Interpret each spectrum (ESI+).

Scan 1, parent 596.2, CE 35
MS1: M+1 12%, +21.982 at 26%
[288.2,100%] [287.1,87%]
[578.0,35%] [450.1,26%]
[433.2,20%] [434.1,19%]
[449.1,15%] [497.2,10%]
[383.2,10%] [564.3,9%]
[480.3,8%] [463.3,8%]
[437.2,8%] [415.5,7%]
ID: Ion formula probably C27H31O15+. The selected precursor is its M+1 isotope peak. Observed at 32.5 min.

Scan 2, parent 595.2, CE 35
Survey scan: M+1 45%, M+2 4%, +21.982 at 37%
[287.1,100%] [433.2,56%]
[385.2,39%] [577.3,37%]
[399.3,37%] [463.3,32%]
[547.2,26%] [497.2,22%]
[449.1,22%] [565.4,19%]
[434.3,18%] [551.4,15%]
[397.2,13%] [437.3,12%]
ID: Ion formula probably C27H31O15+. A better scan would help confirm this. Observed at 32.6 min.

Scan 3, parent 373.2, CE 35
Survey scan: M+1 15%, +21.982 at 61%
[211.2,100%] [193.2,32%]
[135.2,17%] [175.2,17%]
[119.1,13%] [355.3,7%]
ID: Ion formula probably C19H33O7+. This spectrum alone may not be enough to confirm it. Observed at 33.8 min.

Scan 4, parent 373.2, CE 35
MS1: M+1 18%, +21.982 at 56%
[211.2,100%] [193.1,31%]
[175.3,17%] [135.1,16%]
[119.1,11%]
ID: Ion formula probably C19H33O7+. This spectrum alone may not be enough to confirm it. Observed at 33.8 min.

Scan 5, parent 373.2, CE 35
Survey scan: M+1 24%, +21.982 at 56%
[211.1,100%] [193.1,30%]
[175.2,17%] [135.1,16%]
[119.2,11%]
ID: Ion formula probably C19H33O7+. This spectrum alone may not be enough to confirm it. Observed at 33.8 min.

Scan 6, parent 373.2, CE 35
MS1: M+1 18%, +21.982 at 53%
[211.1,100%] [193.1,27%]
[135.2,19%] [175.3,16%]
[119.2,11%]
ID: Ion formula probably C19H33O7+. This spectrum alone may not be enough to confirm it. Observed at 33.9 min.

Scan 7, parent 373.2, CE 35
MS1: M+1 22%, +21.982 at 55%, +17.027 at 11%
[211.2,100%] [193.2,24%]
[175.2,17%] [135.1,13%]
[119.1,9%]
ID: Ion formula probably C19H33O7+. This spectrum alone may not be enough to confirm it. Observed at 33.9 min.

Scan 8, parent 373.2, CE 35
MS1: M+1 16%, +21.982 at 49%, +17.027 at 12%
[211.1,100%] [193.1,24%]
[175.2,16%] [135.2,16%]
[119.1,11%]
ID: Ion formula probably C19H33O7+. This spectrum alone may not be enough to confirm it. Observed at 33.9 min.

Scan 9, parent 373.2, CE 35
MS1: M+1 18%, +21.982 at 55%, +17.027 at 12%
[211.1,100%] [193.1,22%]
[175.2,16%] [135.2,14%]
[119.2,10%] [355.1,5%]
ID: Ion formula probably C19H33O7+. This spectrum alone may not be enough to confirm it. Observed at 34.0 min.

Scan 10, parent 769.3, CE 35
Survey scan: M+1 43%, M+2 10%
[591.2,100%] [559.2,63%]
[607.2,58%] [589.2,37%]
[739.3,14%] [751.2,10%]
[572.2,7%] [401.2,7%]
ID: Ion formula probably C37H46NaO16+. This spectrum alone may not be enough to confirm it. Observed at 34.5 min.

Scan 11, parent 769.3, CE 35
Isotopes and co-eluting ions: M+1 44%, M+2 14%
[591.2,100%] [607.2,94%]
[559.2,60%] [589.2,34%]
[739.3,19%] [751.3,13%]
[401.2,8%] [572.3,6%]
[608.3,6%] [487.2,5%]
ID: Ion formula probably C37H46NaO16+. This spectrum alone may not be enough to confirm it. Observed at 34.5 min.

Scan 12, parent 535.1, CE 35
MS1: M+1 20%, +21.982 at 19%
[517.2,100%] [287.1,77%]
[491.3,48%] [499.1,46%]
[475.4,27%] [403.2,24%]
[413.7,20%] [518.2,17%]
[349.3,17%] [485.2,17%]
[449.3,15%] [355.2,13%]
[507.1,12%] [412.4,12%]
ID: Ion formula probably C24H23O14+. This spectrum alone may not be enough to confirm it. Observed at 35.7 min.

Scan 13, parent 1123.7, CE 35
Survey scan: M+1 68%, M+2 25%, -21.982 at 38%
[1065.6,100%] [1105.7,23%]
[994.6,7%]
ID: Likely Aureobasidin A, CCC(C)C1NC(=O)C2CCCN2C(=O)C(Cc2ccccc2)N(C)C(=O)C(Cc2ccccc2)NC(=O)C(C(C)C)N(C)C(=O)C(C(C)CC)OC(=O)C(C(C)(C)O)N(C)C(=O)C(CC(C)C)NC(=O)C(C(C)C)N(C)C1=O or a close isomer (C60H92N8O11, [M+Na]+). This ion alone may not settle the call. Observed at 50.3 min.

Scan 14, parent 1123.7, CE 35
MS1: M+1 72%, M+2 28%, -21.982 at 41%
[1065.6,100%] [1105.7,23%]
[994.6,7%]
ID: Likely Aureobasidin A, CCC(C)C1NC(=O)C2CCCN2C(=O)C(Cc2ccccc2)N(C)C(=O)C(Cc2ccccc2)NC(=O)C(C(C)C)N(C)C(=O)C(C(C)CC)OC(=O)C(C(C)(C)O)N(C)C(=O)C(CC(C)C)NC(=O)C(C(C)C)N(C)C1=O or a close isomer (C60H92N8O11, [M+Na]+). This ion alone may not settle the call. Observed at 50.3 min.

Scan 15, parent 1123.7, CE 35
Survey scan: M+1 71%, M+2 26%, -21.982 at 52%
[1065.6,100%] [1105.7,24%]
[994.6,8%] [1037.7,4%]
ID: [M+Na]+ of C60H92N8O11; a weak lead is Aureobasidin A, CCC(C)C1NC(=O)C2CCCN2C(=O)C(Cc2ccccc2)N(C)C(=O)C(Cc2ccccc2)NC(=O)C(C(C)C)N(C)C(=O)C(C(C)CC)OC(=O)C(C(C)(C)O)N(C)C(=O)C(CC(C)C)NC(=O)C(C(C)C)N(C)C1=O or something close to it. This ion alone may not settle the call. Observed at 50.4 min.

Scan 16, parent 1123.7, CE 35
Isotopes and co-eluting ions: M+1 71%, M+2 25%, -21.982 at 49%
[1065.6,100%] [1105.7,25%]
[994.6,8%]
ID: [M+Na]+ of C60H92N8O11; a weak lead is Aureobasidin A, CCC(C)C1NC(=O)C2CCCN2C(=O)C(Cc2ccccc2)N(C)C(=O)C(Cc2ccccc2)NC(=O)C(C(C)C)N(C)C(=O)C(C(C)CC)OC(=O)C(C(C)(C)O)N(C)C(=O)C(CC(C)C)NC(=O)C(C(C)C)N(C)C1=O or something close to it. This ion alone may not settle the call. Observed at 50.4 min.

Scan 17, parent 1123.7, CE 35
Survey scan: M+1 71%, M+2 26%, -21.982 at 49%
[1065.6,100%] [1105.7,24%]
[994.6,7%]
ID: [M+Na]+ of C60H92N8O11; a weak lead is Aureobasidin A, CCC(C)C1NC(=O)C2CCCN2C(=O)C(Cc2ccccc2)N(C)C(=O)C(Cc2ccccc2)NC(=O)C(C(C)C)N(C)C(=O)C(C(C)CC)OC(=O)C(C(C)(C)O)N(C)C(=O)C(CC(C)C)NC(=O)C(C(C)C)N(C)C1=O or something close to it. This ion alone may not settle the call. Observed at 50.4 min.

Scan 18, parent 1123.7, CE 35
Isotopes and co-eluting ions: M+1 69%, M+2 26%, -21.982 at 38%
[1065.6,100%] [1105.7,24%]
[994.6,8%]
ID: Ion formula C60H92N8NaO11+; adduct and structure open. This ion alone may not settle the call. Observed at 50.6 min.

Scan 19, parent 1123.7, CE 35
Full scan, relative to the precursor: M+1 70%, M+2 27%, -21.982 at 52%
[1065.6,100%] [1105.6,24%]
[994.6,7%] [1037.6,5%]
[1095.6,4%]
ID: Likely Aureobasidin A, CCC(C)C1NC(=O)C2CCCN2C(=O)C(Cc2ccccc2)N(C)C(=O)C(Cc2ccccc2)NC(=O)C(C(C)C)N(C)C(=O)C(C(C)CC)OC(=O)C(C(C)(C)O)N(C)C(=O)C(CC(C)C)NC(=O)C(C(C)C)N(C)C1=O or a close isomer (C60H92N8O11, [M+Na]+). This ion alone may not settle the call. Observed at 50.6 min.

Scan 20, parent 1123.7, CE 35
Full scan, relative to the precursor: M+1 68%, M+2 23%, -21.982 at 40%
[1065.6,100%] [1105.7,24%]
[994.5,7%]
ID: Likely Aureobasidin A, CCC(C)C1NC(=O)C2CCCN2C(=O)C(Cc2ccccc2)N(C)C(=O)C(Cc2ccccc2)NC(=O)C(C(C)C)N(C)C(=O)C(C(C)CC)OC(=O)C(C(C)(C)O)N(C)C(=O)C(CC(C)C)NC(=O)C(C(C)C)N(C)C1=O or a close isomer (C60H92N8O11, [M+Na]+). This ion alone may not settle the call. Observed at 50.7 min.

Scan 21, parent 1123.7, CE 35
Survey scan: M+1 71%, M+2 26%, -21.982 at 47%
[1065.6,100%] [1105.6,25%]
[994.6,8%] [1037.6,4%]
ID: Likely Aureobasidin A, CCC(C)C1NC(=O)C2CCCN2C(=O)C(Cc2ccccc2)N(C)C(=O)C(Cc2ccccc2)NC(=O)C(C(C)C)N(C)C(=O)C(C(C)CC)OC(=O)C(C(C)(C)O)N(C)C(=O)C(CC(C)C)NC(=O)C(C(C)C)N(C)C1=O or a close isomer (C60H92N8O11, [M+Na]+). This ion alone may not settle the call. Observed at 50.8 min.

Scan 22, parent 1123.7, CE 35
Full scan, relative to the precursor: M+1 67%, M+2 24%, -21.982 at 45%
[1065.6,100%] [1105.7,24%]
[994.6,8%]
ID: [M+Na]+ of C60H92N8O11; a weak lead is Aureobasidin A, CCC(C)C1NC(=O)C2CCCN2C(=O)C(Cc2ccccc2)N(C)C(=O)C(Cc2ccccc2)NC(=O)C(C(C)C)N(C)C(=O)C(C(C)CC)OC(=O)C(C(C)(C)O)N(C)C(=O)C(CC(C)C)NC(=O)C(C(C)C)N(C)C1=O or something close to it. This ion alone may not settle the call. Observed at 50.9 min.

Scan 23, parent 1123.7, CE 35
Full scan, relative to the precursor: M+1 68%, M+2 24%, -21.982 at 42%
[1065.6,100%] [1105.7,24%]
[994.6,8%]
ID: [M+Na]+ of C60H92N8O11; a weak lead is Aureobasidin A, CCC(C)C1NC(=O)C2CCCN2C(=O)C(Cc2ccccc2)N(C)C(=O)C(Cc2ccccc2)NC(=O)C(C(C)C)N(C)C(=O)C(C(C)CC)OC(=O)C(C(C)(C)O)N(C)C(=O)C(CC(C)C)NC(=O)C(C(C)C)N(C)C1=O or something close to it. This ion alone may not settle the call. Observed at 50.9 min.

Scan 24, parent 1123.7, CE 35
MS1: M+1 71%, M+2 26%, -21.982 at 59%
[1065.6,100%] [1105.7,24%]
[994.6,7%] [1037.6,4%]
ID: [M+Na]+ of C60H92N8O11; a weak lead is Aureobasidin A, CCC(C)C1NC(=O)C2CCCN2C(=O)C(Cc2ccccc2)N(C)C(=O)C(Cc2ccccc2)NC(=O)C(C(C)C)N(C)C(=O)C(C(C)CC)OC(=O)C(C(C)(C)O)N(C)C(=O)C(CC(C)C)NC(=O)C(C(C)C)N(C)C1=O or something close to it. This ion alone may not settle the call. Observed at 51.0 min.

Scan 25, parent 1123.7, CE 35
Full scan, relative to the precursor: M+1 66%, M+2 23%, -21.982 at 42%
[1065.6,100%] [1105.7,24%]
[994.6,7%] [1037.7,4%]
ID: [M+Na]+ of C60H92N8O11; a weak lead is Aureobasidin A, CCC(C)C1NC(=O)C2CCCN2C(=O)C(Cc2ccccc2)N(C)C(=O)C(Cc2ccccc2)NC(=O)C(C(C)C)N(C)C(=O)C(C(C)CC)OC(=O)C(C(C)(C)O)N(C)C(=O)C(CC(C)C)NC(=O)C(C(C)C)N(C)C1=O or something close to it. This ion alone may not settle the call. Observed at 51.0 min.

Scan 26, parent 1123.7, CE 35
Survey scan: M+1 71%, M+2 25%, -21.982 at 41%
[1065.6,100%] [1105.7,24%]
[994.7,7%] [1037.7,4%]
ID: [M+Na]+ of C60H92N8O11; a weak lead is Aureobasidin A, CCC(C)C1NC(=O)C2CCCN2C(=O)C(Cc2ccccc2)N(C)C(=O)C(Cc2ccccc2)NC(=O)C(C(C)C)N(C)C(=O)C(C(C)CC)OC(=O)C(C(C)(C)O)N(C)C(=O)C(CC(C)C)NC(=O)C(C(C)C)N(C)C1=O or something close to it. This ion alone may not settle the call. Observed at 51.2 min.

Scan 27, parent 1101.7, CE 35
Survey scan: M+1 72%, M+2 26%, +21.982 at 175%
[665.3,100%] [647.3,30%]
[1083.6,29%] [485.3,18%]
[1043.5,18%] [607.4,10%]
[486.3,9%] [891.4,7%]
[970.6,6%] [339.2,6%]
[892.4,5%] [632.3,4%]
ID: [M+H]+ of C60H92N8O11; a weak lead is Aureobasidin A, CCC(C)C1NC(=O)C2CCCN2C(=O)C(Cc2ccccc2)N(C)C(=O)C(Cc2ccccc2)NC(=O)C(C(C)C)N(C)C(=O)C(C(C)CC)OC(=O)C(C(C)(C)O)N(C)C(=O)C(CC(C)C)NC(=O)C(C(C)C)N(C)C1=O or something close to it. A better scan would help confirm this. Observed at 51.4 min.
Structure candidates for C60H92N8O11 [M+H]+, most likely first: Aureobasidin A, CCC(C)C1NC(=O)C2CCCN2C(=O)C(Cc2ccccc2)N(C)C(=O)C(Cc2ccccc2)NC(=O)C(C(C)C)N(C)C(=O)C(C(C)CC)OC(=O)C(C(C)(C)O)N(C)C(=O)C(CC(C)C)NC(=O)C(C(C)C)N(C)C1=O, p=52%; CCC(C)C1OC(=O)C(C(C)(C)O)N(C)C(=O)C(CC(C)C)NC(=O)C(C(C)C)N(C)C(=O)C(CC(C)C)NC(=O)C2CCCN2C(=O)C(Cc2ccccc2)N(C)C(=O)C(Cc2ccccc2)NC(=O)C(C(C)C)N(C)C1=O, p=5%; none of these, p=43%

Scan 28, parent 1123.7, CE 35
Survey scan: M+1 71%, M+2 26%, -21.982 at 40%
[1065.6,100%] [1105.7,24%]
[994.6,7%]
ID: [M+Na]+ of C60H92N8O11; a weak lead is Aureobasidin A, CCC(C)C1NC(=O)C2CCCN2C(=O)C(Cc2ccccc2)N(C)C(=O)C(Cc2ccccc2)NC(=O)C(C(C)C)N(C)C(=O)C(C(C)CC)OC(=O)C(C(C)(C)O)N(C)C(=O)C(CC(C)C)NC(=O)C(C(C)C)N(C)C1=O or something close to it. This ion alone may not settle the call. Observed at 51.5 min.

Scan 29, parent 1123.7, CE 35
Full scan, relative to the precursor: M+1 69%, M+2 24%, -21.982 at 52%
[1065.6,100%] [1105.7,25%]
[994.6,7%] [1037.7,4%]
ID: [M+Na]+ of C60H92N8O11; a weak lead is Aureobasidin A, CCC(C)C1NC(=O)C2CCCN2C(=O)C(Cc2ccccc2)N(C)C(=O)C(Cc2ccccc2)NC(=O)C(C(C)C)N(C)C(=O)C(C(C)CC)OC(=O)C(C(C)(C)O)N(C)C(=O)C(CC(C)C)NC(=O)C(C(C)C)N(C)C1=O or something close to it. This ion alone may not settle the call. Observed at 51.5 min.

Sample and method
Study organism: Eucommia ulmoides
Instrument: LTQ-FT (Thermo Fisher Scientific)
Sample metadata: tissue: leaf; organism: Eucommia ulmoides; isolate: KDRI2022_SE33_EU0001
Project: Eucommia ulmoides leaf metabolite analysis
Repository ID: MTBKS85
